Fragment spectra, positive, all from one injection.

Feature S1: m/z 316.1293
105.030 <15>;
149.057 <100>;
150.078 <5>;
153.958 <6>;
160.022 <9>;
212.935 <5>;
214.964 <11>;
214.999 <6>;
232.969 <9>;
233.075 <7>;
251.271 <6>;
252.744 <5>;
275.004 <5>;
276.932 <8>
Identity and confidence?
Tentative composition C16H18N3O4+. Retention 16 s.
Peak formulas, by exact mass: 105.030: C2H5N2O3+

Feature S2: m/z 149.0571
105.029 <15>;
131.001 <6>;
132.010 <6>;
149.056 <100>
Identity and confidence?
Tentative composition C7H10NaO2+. A better scan would help confirm this. Retention 54 s.
Peak formulas, by exact mass: 149.056: C7H10NaO2+ precursor; 105.029: C5H6NaO+

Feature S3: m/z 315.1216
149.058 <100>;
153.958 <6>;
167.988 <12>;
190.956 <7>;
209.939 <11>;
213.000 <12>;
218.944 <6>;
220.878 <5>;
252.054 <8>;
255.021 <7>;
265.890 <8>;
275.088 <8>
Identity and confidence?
Likely Diethylene glycol dibenzoate, O=C(OCCOCCOC(=O)c1ccccc1)c1ccccc1 (C18H18O5, [M+H]+). A better scan would help confirm this. Retention 63 s.
Ranked candidates for C18H18O5 [M+H]+: 0.87 Diethylene glycol dibenzoate, O=C(OCCOCCOC(=O)c1ccccc1)c1ccccc1; 0.13 other
Peak formulas, by exact mass: 275.088: C15H15O5+; 149.058: C9H9O2+ (*CCOC(=O)c1ccccc1)

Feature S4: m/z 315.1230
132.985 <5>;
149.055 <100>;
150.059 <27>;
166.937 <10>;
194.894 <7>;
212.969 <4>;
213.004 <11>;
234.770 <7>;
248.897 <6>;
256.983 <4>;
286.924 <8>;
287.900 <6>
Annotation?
Tentative composition C18H19O5+. A better scan would help confirm this. Much of the strong signal is not assigned to this ion. Retention 118 s.

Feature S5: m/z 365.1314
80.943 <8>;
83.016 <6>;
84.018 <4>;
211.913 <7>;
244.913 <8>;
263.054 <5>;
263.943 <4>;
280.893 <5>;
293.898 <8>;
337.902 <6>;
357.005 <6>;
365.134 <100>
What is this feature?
Composition C20H22NaO5+; not identified further. Another ion of the same compound would help confirm this. Retention 124 s.

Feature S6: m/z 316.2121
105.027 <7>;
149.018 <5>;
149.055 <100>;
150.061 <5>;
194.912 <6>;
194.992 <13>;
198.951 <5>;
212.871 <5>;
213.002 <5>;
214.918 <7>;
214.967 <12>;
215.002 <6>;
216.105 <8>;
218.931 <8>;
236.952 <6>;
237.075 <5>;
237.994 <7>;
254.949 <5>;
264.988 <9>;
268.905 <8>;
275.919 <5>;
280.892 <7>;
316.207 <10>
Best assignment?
Composition C16H30NO5+; not identified further. A better scan would help confirm this. Much of the strong signal is not assigned to this ion. Retention 128 s.

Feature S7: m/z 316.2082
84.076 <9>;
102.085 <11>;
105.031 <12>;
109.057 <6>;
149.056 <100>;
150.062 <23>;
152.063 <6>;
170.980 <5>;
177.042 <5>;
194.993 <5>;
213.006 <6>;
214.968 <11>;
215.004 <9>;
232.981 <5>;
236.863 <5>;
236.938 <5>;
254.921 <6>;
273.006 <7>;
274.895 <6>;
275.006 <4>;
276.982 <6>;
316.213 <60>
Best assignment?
Tentative composition C16H30NO5+. A better scan would help confirm this. Much of the strong signal is not assigned to this ion. Retention 136 s.

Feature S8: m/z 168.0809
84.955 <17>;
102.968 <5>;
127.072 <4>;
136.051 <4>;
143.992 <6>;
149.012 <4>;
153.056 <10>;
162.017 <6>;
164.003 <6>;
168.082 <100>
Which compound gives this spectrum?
Tentative composition C12H10N+. Possibly formed in the source. Retention 139 s.

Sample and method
Instrument: maXis
Run details: run type: blank
Title: DrugMetabolism
